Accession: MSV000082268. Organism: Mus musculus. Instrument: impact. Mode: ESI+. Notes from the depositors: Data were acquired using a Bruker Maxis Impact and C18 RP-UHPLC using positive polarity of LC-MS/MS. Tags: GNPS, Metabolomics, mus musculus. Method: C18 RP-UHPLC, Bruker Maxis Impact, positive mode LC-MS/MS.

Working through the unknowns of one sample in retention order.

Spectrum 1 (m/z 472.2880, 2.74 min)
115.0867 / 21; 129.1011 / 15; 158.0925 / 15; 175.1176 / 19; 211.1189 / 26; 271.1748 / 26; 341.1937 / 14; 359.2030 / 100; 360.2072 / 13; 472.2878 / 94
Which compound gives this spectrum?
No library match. No confident formula. By mass alone: 115.0867 C5H11N2O+.

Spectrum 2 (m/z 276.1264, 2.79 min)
91.0538 / 7 [C7H7+]; 93.0693 / 25 [C7H9+]; 107.0492 / 16 [C7H7O+]; 107.0858 / 13 [C8H11+]; 117.0687 / 15 [C9H9+]; 120.0815 / 10; 121.0640 / 20 [C8H9O+]; 135.0799 / 100 [C9H11O+]; 163.0745 / 52 [C10H11O2+]; 181.0838 / 11
What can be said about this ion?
Ion formula probably C12H22NO4S+. Estimated probability 0.66.

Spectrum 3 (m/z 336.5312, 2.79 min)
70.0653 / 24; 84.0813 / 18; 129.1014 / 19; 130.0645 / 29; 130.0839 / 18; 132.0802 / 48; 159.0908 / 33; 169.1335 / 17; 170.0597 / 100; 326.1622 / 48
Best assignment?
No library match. No confident formula. By mass alone: 132.0802 C9H10N+, 130.0645 C9H8N+, 70.0653 C4H8N+. Possible markers: 130.0645 (indole methylene), 70.0653 (proline immonium).

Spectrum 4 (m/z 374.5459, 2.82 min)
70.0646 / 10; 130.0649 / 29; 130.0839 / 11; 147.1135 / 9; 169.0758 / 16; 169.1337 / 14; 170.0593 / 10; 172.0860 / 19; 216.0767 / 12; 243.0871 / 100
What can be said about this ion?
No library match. No confident formula. By mass alone: 172.0860 C10H10N3+, 130.0649 C9H8N+, 70.0646 C4H8N+. Possible markers: 130.0649 (indole methylene).

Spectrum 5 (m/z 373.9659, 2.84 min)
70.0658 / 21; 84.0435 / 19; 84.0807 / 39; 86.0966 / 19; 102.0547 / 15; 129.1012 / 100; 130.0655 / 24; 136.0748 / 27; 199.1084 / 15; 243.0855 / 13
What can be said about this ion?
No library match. No confident formula. By mass alone: 102.0547 C4H8NO2+, 86.0966 C5H12N+, 84.0807 C5H10N+, 84.0435 C4H6NO+. Possible markers: 86.0966 (leucine or isoleucine immonium), 84.0807 (lysine or pipecolate immonium), 84.0435 (glutamate or glutamine fragment).

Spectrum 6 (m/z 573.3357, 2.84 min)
115.0853 / 3 [C5H11N2O+]; 185.0912 / 8 [C8H13N2O3+]; 211.1181 / 25 [C9H15N4O2+]; 212.1214 / 4; 313.1971 / 4; 324.1674 / 5 [C16H24N2O5+•]; 341.1931 / 12; 342.1953 / 3; 372.2242 / 5; 573.3354 / 100 [precursor]
Best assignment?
C24H45N8O8+; most likely C24H44N8O8 as [M+H]+. No structure assigned. Estimated probability 0.74.

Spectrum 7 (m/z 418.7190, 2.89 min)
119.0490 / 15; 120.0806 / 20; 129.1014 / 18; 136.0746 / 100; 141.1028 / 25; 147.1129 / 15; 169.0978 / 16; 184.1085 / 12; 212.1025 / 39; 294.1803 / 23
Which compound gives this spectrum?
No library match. No confident formula. By mass alone: 120.0806 C8H10N+. Possible markers: 120.0806 (phenylalanine immonium).

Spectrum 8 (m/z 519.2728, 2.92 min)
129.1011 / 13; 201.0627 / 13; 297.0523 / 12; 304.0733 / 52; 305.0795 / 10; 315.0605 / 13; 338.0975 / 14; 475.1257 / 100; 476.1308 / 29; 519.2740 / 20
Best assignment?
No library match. No confident formula.

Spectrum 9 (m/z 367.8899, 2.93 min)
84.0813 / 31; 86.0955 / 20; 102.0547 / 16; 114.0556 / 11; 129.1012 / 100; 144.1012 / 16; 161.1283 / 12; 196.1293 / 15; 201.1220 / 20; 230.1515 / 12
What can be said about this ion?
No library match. No confident formula. By mass alone: 144.1012 C7H14NO2+, 102.0547 C4H8NO2+, 86.0955 C5H12N+. Possible markers: 86.0955 (leucine or isoleucine immonium).

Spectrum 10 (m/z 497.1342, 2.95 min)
130.0490 / 100 [C5H8NO3+]; 142.0303 / 9; 148.0381 / 67 [C8H6NO2+]; 162.0220 / 18 [C5H8NO3S+]; 172.0599 / 37 [C7H10NO4+]; 179.0485 / 16; 189.0322 / 9; 229.0643 / 10; 247.0735 / 30; 275.0697 / 30
What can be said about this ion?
C20H25N4O9S+; most likely C20H24N4O9S as [M+H]+. No structure assigned. Likely class: Carboxylic acids and derivatives. Estimated probability 0.81.
Ranked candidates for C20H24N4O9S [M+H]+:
CC(=O)NC(CCC(=O)NC(CSC(=O)c1ccccc1NC=O)C(=O)NCC(=O)O)C(=O)O (in silico) (10%)
other (90%)

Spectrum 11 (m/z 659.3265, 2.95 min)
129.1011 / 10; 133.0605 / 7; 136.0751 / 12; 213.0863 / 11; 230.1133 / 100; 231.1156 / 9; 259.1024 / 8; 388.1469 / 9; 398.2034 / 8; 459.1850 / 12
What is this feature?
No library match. No confident formula. By mass alone: 136.0751 C8H10NO+.

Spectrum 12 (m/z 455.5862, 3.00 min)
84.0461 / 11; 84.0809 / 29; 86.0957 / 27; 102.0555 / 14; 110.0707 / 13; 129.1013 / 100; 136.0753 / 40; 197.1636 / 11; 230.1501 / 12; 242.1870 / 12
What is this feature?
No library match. No confident formula. By mass alone: 136.0753 C8H10NO+, 110.0707 C5H8N3+, 86.0957 C5H12N+, 84.0809 C5H10N+. Possible markers: 136.0753 (tyrosine immonium), 86.0957 (leucine or isoleucine immonium), 84.0809 (lysine or pipecolate immonium).

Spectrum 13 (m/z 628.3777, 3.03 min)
171.0763 / 9 [C7H11N2O3+]; 175.1186 / 11 [C6H15N4O2+]; 213.1592 / 2 [C11H21N2O2+]; 214.1185 / 8 [C9H16N3O3+]; 242.1125 / 30 [C10H16N3O4+]; 243.1167 / 4; 257.1596 / 7 [C11H21N4O3+]; 355.1972 / 10 [C16H27N4O5+]; 370.2445 / 4; 628.3777 / 100 [precursor]
Which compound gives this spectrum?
C27H50N9O8+; most likely C27H49N9O8 as [M+H]+. No structure assigned. Likely class: Carboxylic acids and derivatives. Estimated probability 0.81.

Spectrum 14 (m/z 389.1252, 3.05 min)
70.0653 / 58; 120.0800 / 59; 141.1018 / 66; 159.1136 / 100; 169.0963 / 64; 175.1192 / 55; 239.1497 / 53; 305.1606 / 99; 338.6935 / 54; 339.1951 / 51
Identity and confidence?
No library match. No confident formula. By mass alone: 141.1018 C7H13N2O+, 120.0800 C8H10N+, 70.0653 C4H8N+. Possible markers: 120.0800 (phenylalanine immonium), 70.0653 (proline immonium).

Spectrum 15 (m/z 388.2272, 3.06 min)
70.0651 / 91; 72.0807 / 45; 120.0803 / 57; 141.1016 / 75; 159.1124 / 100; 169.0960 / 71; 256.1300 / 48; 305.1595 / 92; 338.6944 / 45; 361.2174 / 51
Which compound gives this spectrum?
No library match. No confident formula. By mass alone: 159.1124 C7H15N2O2+, 141.1016 C7H13N2O+, 120.0803 C8H10N+, 72.0807 C4H10N+, 70.0651 C4H8N+. Possible markers: 120.0803 (phenylalanine immonium), 70.0651 (proline immonium).

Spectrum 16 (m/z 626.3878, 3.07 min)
129.1015 / 90 [C6H13N2O+]; 169.1328 / 35 [C9H17N2O+]; 186.1229 / 100 [C8H16N3O2+]; 197.1279 / 40 [C10H17N2O2+]; 281.1604 / 17 [C13H21N4O3+]; 299.1706 / 19 [C13H23N4O4+]; 328.2226 / 59; 396.2232 / 17 [C18H30N5O5+]; 623.0306 / 52; 626.3871 / 69 [precursor]
What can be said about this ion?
C29H52N7O8+; most likely C29H51N7O8 as [M+H]+. No structure assigned. Estimated probability 0.88.

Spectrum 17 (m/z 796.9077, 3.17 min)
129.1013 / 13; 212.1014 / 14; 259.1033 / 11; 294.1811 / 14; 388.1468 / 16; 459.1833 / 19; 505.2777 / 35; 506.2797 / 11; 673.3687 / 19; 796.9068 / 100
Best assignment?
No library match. No confident formula.

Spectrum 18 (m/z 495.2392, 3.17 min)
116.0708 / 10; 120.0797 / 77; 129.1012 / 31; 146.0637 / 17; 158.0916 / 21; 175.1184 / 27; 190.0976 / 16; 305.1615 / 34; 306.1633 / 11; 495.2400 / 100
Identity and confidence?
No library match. No confident formula. By mass alone: 158.0916 C6H12N3O2+, 120.0797 C8H10N+, 116.0708 C5H10NO2+. Possible markers: 120.0797 (phenylalanine immonium).

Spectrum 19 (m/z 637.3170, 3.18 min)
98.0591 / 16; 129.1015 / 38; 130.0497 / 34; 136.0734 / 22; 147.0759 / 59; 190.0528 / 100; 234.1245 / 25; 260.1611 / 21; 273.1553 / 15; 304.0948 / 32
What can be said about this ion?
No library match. No confident formula. By mass alone: 147.0759 C5H11N2O3+, 130.0497 C5H8NO3+.

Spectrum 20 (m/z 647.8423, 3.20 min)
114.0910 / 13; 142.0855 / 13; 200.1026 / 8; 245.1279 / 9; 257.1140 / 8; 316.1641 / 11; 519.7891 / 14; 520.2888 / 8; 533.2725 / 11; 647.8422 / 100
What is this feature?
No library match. No confident formula. By mass alone: 114.0910 C6H12NO+.

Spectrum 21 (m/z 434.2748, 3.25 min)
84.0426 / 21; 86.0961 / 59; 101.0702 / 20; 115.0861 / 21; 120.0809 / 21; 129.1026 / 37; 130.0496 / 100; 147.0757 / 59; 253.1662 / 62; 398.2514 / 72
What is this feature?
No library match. No confident formula. Mass differences fit 2 H2O to 398.2514. By mass alone: 147.0757 C5H11N2O3+, 130.0496 C5H8NO3+, 120.0809 C8H10N+, 115.0861 C5H11N2O+, 101.0702 C4H9N2O+, 86.0961 C5H12N+. Possible markers: 120.0809 (phenylalanine immonium), 86.0961 (leucine or isoleucine immonium).

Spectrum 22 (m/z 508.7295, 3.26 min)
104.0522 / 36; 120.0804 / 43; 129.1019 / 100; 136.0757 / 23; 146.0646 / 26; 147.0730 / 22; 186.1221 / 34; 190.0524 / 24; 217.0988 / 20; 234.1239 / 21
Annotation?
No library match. No confident formula. By mass alone: 136.0757 C8H10NO+, 129.1019 C6H13N2O+, 120.0804 C8H10N+. Possible markers: 136.0757 (tyrosine immonium), 120.0804 (phenylalanine immonium).

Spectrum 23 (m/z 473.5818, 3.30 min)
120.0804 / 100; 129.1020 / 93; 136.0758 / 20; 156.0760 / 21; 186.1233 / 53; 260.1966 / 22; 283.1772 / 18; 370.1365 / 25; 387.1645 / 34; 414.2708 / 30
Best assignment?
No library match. No confident formula. By mass alone: 156.0760 C6H10N3O2+, 136.0758 C8H10NO+, 129.1020 C6H13N2O+, 120.0804 C8H10N+. Possible markers: 136.0758 (tyrosine immonium), 120.0804 (phenylalanine immonium).

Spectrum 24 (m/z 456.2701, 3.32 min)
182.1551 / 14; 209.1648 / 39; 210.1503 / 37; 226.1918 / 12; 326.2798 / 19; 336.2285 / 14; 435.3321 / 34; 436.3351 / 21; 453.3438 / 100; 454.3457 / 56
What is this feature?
Ion formula probably C22H38N3O7+. Another ion of the same compound would help confirm this. Some main peaks are unassigned, so the spectrum may be mixed.

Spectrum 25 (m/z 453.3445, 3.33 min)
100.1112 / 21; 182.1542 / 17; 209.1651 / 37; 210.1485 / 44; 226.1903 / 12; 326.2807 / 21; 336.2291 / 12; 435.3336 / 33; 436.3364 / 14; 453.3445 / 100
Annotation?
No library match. No confident formula. By mass alone: 100.1112 C6H14N+.

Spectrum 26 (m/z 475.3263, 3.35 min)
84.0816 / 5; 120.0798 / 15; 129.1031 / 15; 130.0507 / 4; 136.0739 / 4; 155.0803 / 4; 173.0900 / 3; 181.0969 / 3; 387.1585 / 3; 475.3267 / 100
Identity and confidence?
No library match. No confident formula. By mass alone: 120.0798 C8H10N+. Possible markers: 120.0798 (phenylalanine immonium).

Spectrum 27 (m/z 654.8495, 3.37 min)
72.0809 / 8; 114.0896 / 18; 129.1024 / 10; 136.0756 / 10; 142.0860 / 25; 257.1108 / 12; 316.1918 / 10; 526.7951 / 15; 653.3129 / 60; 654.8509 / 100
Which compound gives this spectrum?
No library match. No confident formula. By mass alone: 142.0860 C7H12NO2+, 136.0756 C8H10NO+, 129.1024 C6H13N2O+, 72.0809 C4H10N+. Possible markers: 136.0756 (tyrosine immonium).

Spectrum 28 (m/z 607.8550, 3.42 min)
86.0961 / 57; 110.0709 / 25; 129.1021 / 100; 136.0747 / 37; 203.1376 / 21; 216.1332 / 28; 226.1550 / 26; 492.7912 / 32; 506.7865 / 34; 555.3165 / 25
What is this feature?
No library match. No confident formula. By mass alone: 129.1021 C6H13N2O+, 86.0961 C5H12N+. Possible markers: 86.0961 (leucine or isoleucine immonium).

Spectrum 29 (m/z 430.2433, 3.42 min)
84.0829 / 5; 99.0421 / 9; 115.0387 / 11 [C5H7O3+]; 120.0799 / 14 [C8H10N+]; 123.1155 / 22 [C9H15+]; 129.1026 / 10; 159.0649 / 30 [C7H11O4+]; 216.1221 / 100 [C10H18NO4+]; 217.1277 / 15; 430.2430 / 9 [precursor]
What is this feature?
[M+H]+ of C21H35NO8, probably COC(=O)CCC(=O)OCCN1C(C)(C)CC(OC(=O)CCC(=O)OC)CC1(C)C. Likely class: Carboxylic acids and derivatives. Estimated probability 0.77.
Ranked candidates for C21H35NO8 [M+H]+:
COC(=O)CCC(=O)OCCN1C(C)(C)CC(OC(=O)CCC(=O)OC)CC1(C)C (77%)
other (23%)

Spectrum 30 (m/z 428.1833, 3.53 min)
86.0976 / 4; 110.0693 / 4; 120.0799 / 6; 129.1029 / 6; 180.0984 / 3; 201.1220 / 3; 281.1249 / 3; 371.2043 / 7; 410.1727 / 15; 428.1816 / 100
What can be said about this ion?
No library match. Tentative formulas, best first: C20H31NO7P+ (68% of fragment height). The first would be C20H30NO7P as [M+H]+. If C20H31NO7P+: fragment formulas: 410.1727 C20H29NO6P+, 120.0799 C8H10N+.
